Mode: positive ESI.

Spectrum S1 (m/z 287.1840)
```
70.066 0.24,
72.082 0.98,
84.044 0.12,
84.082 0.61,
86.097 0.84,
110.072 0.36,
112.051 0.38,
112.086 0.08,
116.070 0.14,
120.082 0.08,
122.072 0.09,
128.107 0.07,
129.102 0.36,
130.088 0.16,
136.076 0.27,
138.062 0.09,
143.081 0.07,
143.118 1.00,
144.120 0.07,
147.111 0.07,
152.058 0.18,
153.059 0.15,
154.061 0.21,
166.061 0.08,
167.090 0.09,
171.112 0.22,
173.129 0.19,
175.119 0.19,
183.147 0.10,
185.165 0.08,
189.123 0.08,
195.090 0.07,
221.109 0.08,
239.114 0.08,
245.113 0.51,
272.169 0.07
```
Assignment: Low-mass fragments fit 136.076 C8H10NO+, 120.082 C8H10N+, 86.097 C5H12N+, 84.082 C5H10N+, 84.044 C4H6NO+, 72.082 C4H10N+, 70.066 C4H8N+. Commonly read as 136.076 (tyrosine immonium), 86.097 (leucine or isoleucine immonium), 84.082 (lysine or pipecolate immonium), though other structures fit. RT 65 s.

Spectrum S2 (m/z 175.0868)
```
84.045 0.07 <C4H6NO+ (C6H5N lost)>,
84.959 0.07,
91.054 0.04 <C7H7+ (C3H4N2O lost)>,
93.022 0.04,
95.050 0.04,
98.978 0.05,
103.054 0.06 <C8H7+ (C2H4N2O lost)>,
118.066 0.09 <C8H8N+ (C2H3NO lost)>,
130.066 1.00 <C9H8N+ (CH3NO lost)>,
131.069 0.11,
149.013 0.04,
156.070 0.05,
157.075 0.18,
158.083 0.05,
167.025 0.04
```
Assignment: Best ion formula, uncertain: C10H11N2O+. The call may need more than this one scan. RT 77 s.

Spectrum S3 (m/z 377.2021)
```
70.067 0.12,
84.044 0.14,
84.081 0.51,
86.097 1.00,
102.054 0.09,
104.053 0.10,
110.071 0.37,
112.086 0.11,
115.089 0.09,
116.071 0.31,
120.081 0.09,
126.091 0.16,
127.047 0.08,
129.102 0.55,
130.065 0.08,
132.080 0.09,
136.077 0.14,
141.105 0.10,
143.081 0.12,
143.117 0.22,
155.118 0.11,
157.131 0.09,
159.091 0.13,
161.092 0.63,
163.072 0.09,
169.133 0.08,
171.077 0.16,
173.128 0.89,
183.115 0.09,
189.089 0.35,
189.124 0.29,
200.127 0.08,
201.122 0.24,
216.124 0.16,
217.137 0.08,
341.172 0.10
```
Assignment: Formula candidates: C15H29N4O7+ (score 0.08, explains 89%). Low-mass fragments fit 132.080 C9H10N+, 130.065 C9H8N+, 120.081 C8H10N+, 116.071 C5H10NO2+, 102.054 C4H8NO2+, 86.097 C5H12N+, 84.081 C5H10N+, 84.044 C4H6NO+. Commonly read as 86.097 (leucine or isoleucine immonium), 84.081 (lysine or pipecolate immonium), though other structures fit. RT 77 s.

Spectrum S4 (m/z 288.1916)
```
69.072 0.03,
70.066 0.12 <C4H8N+>,
72.082 0.18 <C4H10N+>,
84.081 0.25 <C5H10N+>,
86.097 0.34 <C5H12N+>,
110.070 0.12 <C5H8N3+ (C8H18O4 lost)>,
112.050 1.00 <C4H6N3O+ (C9H20O3 lost)>,
112.086 0.02,
113.052 0.03,
116.071 0.06 <C5H10NO2+ (C8H16N2O2 lost)>,
120.080 0.08 <C8H10N+ (C5H16N2O4 lost)>,
127.086 0.02,
128.107 0.05 <C7H14NO+ (C6H12N2O3 lost)>,
129.102 0.15,
130.086 0.03,
134.082 0.06 <C5H12NO3+ (C8H14N2O lost)>,
136.074 0.02,
143.119 0.20 <C7H15N2O+ (C6H11NO3 lost)>,
144.121 0.02,
147.045 0.03,
154.061 0.48 <C6H8N3O2+ (C7H18O2 lost)>,
155.064 0.03,
159.083 0.02,
171.112 0.06 <C8H15N2O2+ (C5H11NO2 lost)>,
173.091 0.04,
173.128 0.27 <C8H17N2O2+ (C5H9NO2 lost)>,
175.111 0.06,
183.148 0.07 <C10H19N2O+ (C3H7NO3 lost)>,
185.167 0.04,
189.125 0.02,
211.119 0.02,
215.138 0.02,
229.154 0.02,
239.115 0.04,
245.115 0.10,
255.143 0.02
```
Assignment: Best ion formula, uncertain: C13H26N3O4+. RT 62 s.
Possible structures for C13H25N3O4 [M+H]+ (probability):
- Ile-Gly-Val, CCC(C)C(N)C(=O)NCC(=O)NC(C(=O)O)C(C)C 10%
- Gly-Ile-Val, CCC(C)C(NC(=O)CN)C(=O)NC(C(=O)O)C(C)C 4%
- something else 86%

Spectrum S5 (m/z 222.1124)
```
79.056 0.03,
84.081 0.04 <C5H10N+ (C7H6O3 lost)>,
85.063 0.03,
90.054 0.03,
91.055 0.14 <C7H7+ (C5H9NO3 lost)>,
95.048 0.03,
98.025 0.04,
103.056 0.11,
104.056 0.04,
105.070 0.10 <C8H9+ (C4H7NO3 lost)>,
107.049 0.04 <C7H7O+ (C5H9NO2 lost)>,
110.071 0.04,
115.054 0.04,
117.058 0.10 <C8H7N+•>,
118.065 0.31 <C8H8N+ (C4H8O3 lost)>,
119.073 0.97 <C8H9N+•>,
120.079 0.14,
124.076 0.12 <C7H10NO+ (C5H6O2 lost)>,
129.070 0.08 <C10H9+ (C2H7NO3 lost)>,
129.103 0.03,
130.065 0.17 <C9H8N+ (C3H8O3 lost)>,
131.000 0.06,
131.053 0.04,
131.085 0.05 <C10H11+ (C2H5NO3 lost)>,
132.081 0.08 <C9H10N+ (C3H6O3 lost)>,
134.096 0.04,
136.061 0.20,
143.073 0.34 <C10H9N+•>,
148.111 0.03,
156.083 0.03,
158.066 0.04,
158.097 1.00 <C11H12N+ (CH2O2 + H2O lost)>,
159.100 0.07,
167.023 0.04,
176.107 0.96 <C11H14NO+ (CH2O2 lost)>,
177.109 0.10
```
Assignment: [M+H]+ of C12H15NO3; best candidate, uncertain: 2-(2-oxopropylamino)-3-phenylpropanoic acid, CC(=O)CNC(Cc1ccccc1)C(=O)O. Likely class: Carboxylic acids and derivatives. RT 73 s.
Possible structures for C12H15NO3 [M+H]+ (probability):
- 2-(2-oxopropylamino)-3-phenylpropanoic acid, CC(=O)CNC(Cc1ccccc1)C(=O)O 62%
- something else 38%

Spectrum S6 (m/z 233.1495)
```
70.068 0.09,
74.061 1.00 <C3H8NO+ (C7H13NO3 lost)>,
83.062 0.07,
84.045 0.10 <C4H6NO+ (C6H15NO3 lost)>,
84.082 0.28,
85.030 0.12,
85.087 0.05,
86.097 0.88 <C5H12N+ (C5H9NO4 lost)>,
103.053 0.05 <C8H7+ (C2H14N2O4 lost)>,
105.070 0.06 <C8H9+ (C2H12N2O4 lost)>,
110.071 0.13,
115.054 0.06 <C9H7+ (CH14N2O4 lost)>,
116.963 0.06,
117.058 0.06,
120.076 0.06,
129.103 0.17,
130.066 0.04,
130.087 0.05 <C6H12NO2+ (C4H9NO2 lost)>,
132.080 0.09 <C9H10N+ (CH11NO4 lost)>,
132.102 0.42 <C6H14NO2+ (C4H7NO2 lost)>,
140.072 0.05,
142.123 0.14 <C8H16NO+ (C2H5NO3 lost)>,
144.081 0.06 <C10H10N+ (H11NO4 lost)>,
147.010 0.08,
156.079 0.05,
160.077 0.07,
169.135 0.11,
176.065 0.06,
176.118 0.05,
187.141 0.05
```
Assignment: [M+H]+ of C10H20N2O4; a weak lead is Threonylleucine, CC(C)CC(NC(=O)C(N)C(C)O)C(=O)O or something close to it. RT 63 s.
Possible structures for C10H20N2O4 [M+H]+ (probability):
- Threonylleucine, CC(C)CC(NC(=O)C(N)C(C)O)C(=O)O 48%
- Thr-Ile, CCC(C)C(NC(=O)C(N)C(C)O)C(=O)O 7%
- something else 45%

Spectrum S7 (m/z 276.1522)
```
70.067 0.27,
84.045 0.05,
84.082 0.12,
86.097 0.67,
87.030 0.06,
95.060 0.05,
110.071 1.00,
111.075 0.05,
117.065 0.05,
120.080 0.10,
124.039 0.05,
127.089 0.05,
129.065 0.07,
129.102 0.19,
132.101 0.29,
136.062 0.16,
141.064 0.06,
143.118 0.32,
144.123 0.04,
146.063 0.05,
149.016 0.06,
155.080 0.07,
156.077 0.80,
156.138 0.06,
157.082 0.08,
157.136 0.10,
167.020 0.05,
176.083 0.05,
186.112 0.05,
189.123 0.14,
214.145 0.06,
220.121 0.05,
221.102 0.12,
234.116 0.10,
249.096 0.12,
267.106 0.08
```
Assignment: Low-mass fragments fit 86.097 C5H12N+, 84.082 C5H10N+. Commonly read as 86.097 (leucine or isoleucine immonium), though other structures fit. RT 70 s.

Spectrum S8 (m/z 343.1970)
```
70.066 0.16 <C4H8N+>,
72.083 0.17,
84.046 0.05,
84.082 0.33 <C5H10N+>,
86.097 0.18 <C5H12N+>,
110.073 0.19,
116.071 1.00 <C5H10NO2+>,
118.087 0.06 <C5H12NO2+>,
129.066 0.07 <C5H9N2O2+>,
129.102 0.41,
136.076 0.17 <C8H10NO+>,
138.089 0.15 <C6H10N4+•>,
143.081 0.07 <C6H11N2O2+>,
143.117 0.18 <C7H15N2O+>,
153.100 0.05,
155.120 0.14,
156.078 0.05,
165.058 0.05,
171.077 0.07 <C7H11N2O3+ (C8H16N2O2 lost)>,
171.112 0.19 <C8H15N2O2+ (C7H12N2O3 lost)>,
173.092 0.87 <C7H13N2O3+ (C8H14N2O2 lost)>,
174.095 0.10,
182.128 0.18 <C9H16N3O+ (C6H11NO4 lost)>,
183.062 0.05,
183.113 0.32 <C9H15N2O2+ (C6H12N2O3 lost)>,
184.116 0.06,
185.168 0.06,
186.112 0.06 <C9H16NO3+ (C6H11N3O2 lost)>,
197.130 0.05,
198.120 0.06,
200.138 0.18 <C9H18N3O2+ (C6H9NO3 lost)>,
216.137 0.06,
244.128 0.07 <C10H18N3O4+ (C5H9NO lost)>,
258.144 0.05 <C11H20N3O4+ (C4H7NO lost)>,
279.137 0.07,
299.173 0.07
```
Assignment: C15H27N4O5+; most likely C15H26N4O5 as [M+H]+. No structure assigned. RT 78 s.

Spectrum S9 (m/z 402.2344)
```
72.082 0.32 <C4H10N+>,
84.046 0.06,
84.081 0.19 <C5H10N+>,
86.097 0.63 <C5H12N+>,
110.069 0.06,
116.071 0.15 <C5H10NO2+>,
127.051 0.09 <C5H7N2O2+>,
127.086 0.04,
129.102 0.15,
131.079 0.04,
133.061 0.49 <C4H9N2O3+>,
134.062 0.05,
143.118 0.15 <C7H15N2O+>,
145.061 0.05 <C5H9N2O3+>,
147.078 0.06,
148.061 0.04,
159.080 0.06 <C11H11O+>,
171.075 0.06,
171.113 0.15 <C8H15N2O2+>,
172.109 0.05,
173.055 0.77 <C6H9N2O4+>,
173.093 0.05 <C7H13N2O3+>,
173.129 0.08 <C8H17N2O2+>,
174.059 0.05,
183.113 0.08 <C9H15N2O2+>,
185.165 1.00 <C10H21N2O+>,
186.168 0.05,
187.104 0.05,
190.081 0.45 <C6H12N3O4+>,
201.123 0.06 <C9H17N2O3+>,
213.125 0.06,
213.161 0.29 <C11H21N2O2+ (C6H11N3O4 lost)>,
270.177 0.06 <C8H24N5O5+ (C9H8O lost)>,
286.144 0.06,
303.168 0.17,
304.167 0.04 <C16H22N3O3+ (CH10N2O3 lost)>
```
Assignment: C17H32N5O6+; most likely C17H31N5O6 as [M+H]+. No structure assigned. Likely class: Polypeptides. RT 78 s.

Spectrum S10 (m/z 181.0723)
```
80.050 0.05 <C5H6N+ (C2H3N3O2 lost)>,
84.080 0.12,
94.040 0.05 <C4H4N3+ (C3H5NO2 lost)>,
94.068 0.05,
97.969 0.09,
108.057 0.15 <C5H6N3+ (C2H3NO2 lost)>,
110.072 0.41 <C5H8N3+ (C2HNO2 lost)>,
113.037 0.15,
113.964 0.06,
122.059 0.14 <C5H6N4+•>,
123.042 0.21 <C5H5N3O+•>,
129.103 0.10,
135.067 0.09 <C6H7N4+ (CH2O2 lost)>,
137.060 0.11,
137.081 0.07,
138.066 1.00 <C6H8N3O+ (HNCO lost)>,
139.072 0.06,
163.060 0.11,
181.072 0.60 <precursor>
```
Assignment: [M+H]+ of C7H8N4O2, probably Theobromine, Cn1cnc2c1c(=O)[nH]c(=O)n2C. Likely class: Imidazopyrimidines. RT 75 s.
Possible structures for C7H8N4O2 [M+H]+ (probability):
- Theobromine, Cn1cnc2c1c(=O)[nH]c(=O)n2C 86%
- something else 14%

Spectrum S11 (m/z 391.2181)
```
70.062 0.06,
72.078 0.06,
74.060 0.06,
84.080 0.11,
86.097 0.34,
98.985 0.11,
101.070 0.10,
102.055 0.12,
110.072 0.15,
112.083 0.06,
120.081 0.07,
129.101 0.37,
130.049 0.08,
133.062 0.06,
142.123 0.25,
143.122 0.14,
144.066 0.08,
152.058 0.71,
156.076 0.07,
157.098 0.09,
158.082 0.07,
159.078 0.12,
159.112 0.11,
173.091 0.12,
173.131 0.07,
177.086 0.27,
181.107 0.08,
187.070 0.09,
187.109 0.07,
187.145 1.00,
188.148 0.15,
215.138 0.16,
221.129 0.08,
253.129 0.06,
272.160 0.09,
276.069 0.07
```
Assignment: Low-mass fragments fit 144.066 C6H10NO3+, 130.049 C5H8NO3+, 120.081 C8H10N+, 102.055 C4H8NO2+, 101.070 C4H9N2O+, 86.097 C5H12N+, 84.080 C5H10N+, 74.060 C3H8NO+. Commonly read as 86.097 (leucine or isoleucine immonium), though other structures fit. RT 69 s.

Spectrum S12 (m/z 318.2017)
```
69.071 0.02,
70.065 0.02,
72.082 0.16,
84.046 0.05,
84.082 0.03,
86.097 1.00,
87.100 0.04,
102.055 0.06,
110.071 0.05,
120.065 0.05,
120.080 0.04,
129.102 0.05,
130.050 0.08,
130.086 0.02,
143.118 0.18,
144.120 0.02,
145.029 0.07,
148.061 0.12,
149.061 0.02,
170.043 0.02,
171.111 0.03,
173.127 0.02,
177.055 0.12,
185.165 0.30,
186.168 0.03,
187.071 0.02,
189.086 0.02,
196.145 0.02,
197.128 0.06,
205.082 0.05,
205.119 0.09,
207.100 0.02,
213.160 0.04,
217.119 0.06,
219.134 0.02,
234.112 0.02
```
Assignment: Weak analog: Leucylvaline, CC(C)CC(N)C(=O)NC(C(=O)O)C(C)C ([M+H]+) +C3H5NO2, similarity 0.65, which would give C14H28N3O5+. Formula candidates: C14H28N3O5+ (score 0.23, explains 88%). Low-mass fragments fit 130.050 C5H8NO3+, 102.055 C4H8NO2+, 86.097 C5H12N+, 72.082 C4H10N+. Commonly read as 86.097 (leucine or isoleucine immonium), though other structures fit. RT 55 s.

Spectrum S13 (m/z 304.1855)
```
70.067 0.18,
74.061 0.17,
84.046 0.05,
84.082 0.19 <C5H10N+>,
86.097 1.00 <C5H12N+>,
101.072 0.16 <C4H9N2O+>,
102.055 0.05 <C4H8NO2+>,
110.071 0.19 <C5H8N3+ (C8H18O5 lost)>,
112.086 0.06,
116.071 0.08 <C5H10NO2+ (C8H16N2O3 lost)>,
120.066 0.27 <C4H10NO3+ (C9H16N2O2 lost)>,
124.112 0.05 <C8H14N+ (C5H12N2O5 lost)>,
127.050 0.15 <C5H7N2O2+ (C8H19NO3 lost)>,
129.102 0.19,
130.049 0.09,
138.127 0.05 <C9H16N+ (C4H10N2O5 lost)>,
141.101 0.09 <C7H13N2O+ (C6H13NO4 lost)>,
142.122 0.26 <C8H16NO+ (C5H10N2O4 lost)>,
143.118 0.11 <C7H15N2O+ (C6H11NO4 lost)>,
145.049 0.50 <C6H9O4+ (C7H17N3O lost)>,
155.118 0.06 <C8H15N2O+ (C5H11NO4 lost)>,
156.138 0.41 <C9H18NO+ (C4H8N2O4 lost)>,
157.136 0.22,
158.096 0.07 <C11H12N+ (C2H14N2O5 lost)>,
162.075 0.15,
166.084 0.05,
173.091 0.16 <C7H13N2O3+ (C6H13NO2 lost)>,
183.113 0.18 <C9H15N2O2+ (C4H11NO3 lost)>,
185.126 0.08,
187.144 0.90 <C9H19N2O2+ (C4H7NO3 lost)>,
188.147 0.06,
191.102 0.14 <C7H15N2O4+ (C6H11NO lost)>,
202.107 0.85 <C9H16NO4+ (C4H10N2O lost)>,
203.109 0.10,
215.141 0.05 <C10H19N2O3+ (C3H7NO2 lost)>,
302.195 0.15
```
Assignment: Best ion formula, uncertain: C13H26N3O5+. This ion alone may not settle the call. RT 59 s.

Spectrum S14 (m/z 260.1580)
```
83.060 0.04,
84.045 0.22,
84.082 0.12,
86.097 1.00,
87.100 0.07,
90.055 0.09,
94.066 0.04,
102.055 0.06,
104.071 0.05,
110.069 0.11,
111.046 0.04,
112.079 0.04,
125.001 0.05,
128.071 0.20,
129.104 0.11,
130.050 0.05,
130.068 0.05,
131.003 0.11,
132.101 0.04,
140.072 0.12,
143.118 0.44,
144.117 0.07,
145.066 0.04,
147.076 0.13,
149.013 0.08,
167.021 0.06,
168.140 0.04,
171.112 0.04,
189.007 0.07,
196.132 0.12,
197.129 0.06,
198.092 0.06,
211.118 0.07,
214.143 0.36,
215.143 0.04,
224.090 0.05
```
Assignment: Low-mass fragments fit 90.055 C3H8NO2+, 86.097 C5H12N+. RT 67 s.

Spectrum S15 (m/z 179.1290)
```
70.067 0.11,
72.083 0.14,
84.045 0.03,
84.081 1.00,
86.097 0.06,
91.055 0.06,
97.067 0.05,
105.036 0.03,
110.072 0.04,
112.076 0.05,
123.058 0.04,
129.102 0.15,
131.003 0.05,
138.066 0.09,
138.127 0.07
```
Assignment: Low-mass fragments fit 86.097 C5H12N+, 84.081 C5H10N+. Commonly read as 84.081 (lysine or pipecolate immonium), though other structures fit. RT 81 s.

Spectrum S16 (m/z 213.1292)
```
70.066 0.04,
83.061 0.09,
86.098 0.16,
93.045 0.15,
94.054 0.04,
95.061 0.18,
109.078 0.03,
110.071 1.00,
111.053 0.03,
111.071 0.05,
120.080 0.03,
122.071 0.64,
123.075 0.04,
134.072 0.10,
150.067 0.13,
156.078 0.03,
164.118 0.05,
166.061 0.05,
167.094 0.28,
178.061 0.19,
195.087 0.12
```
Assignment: Not annotated. RT 76 s.

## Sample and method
Source given for the study: food metagenome
MS platform: maXis
Preparation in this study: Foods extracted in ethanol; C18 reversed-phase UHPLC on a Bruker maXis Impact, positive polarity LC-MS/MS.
Sample metadata: dose: 1x dilution; extract: ethanol; material: food; method: C18 RP-UHPLC, positive mode, maXis Impact
Dataset: FOOD Project - Plate 1
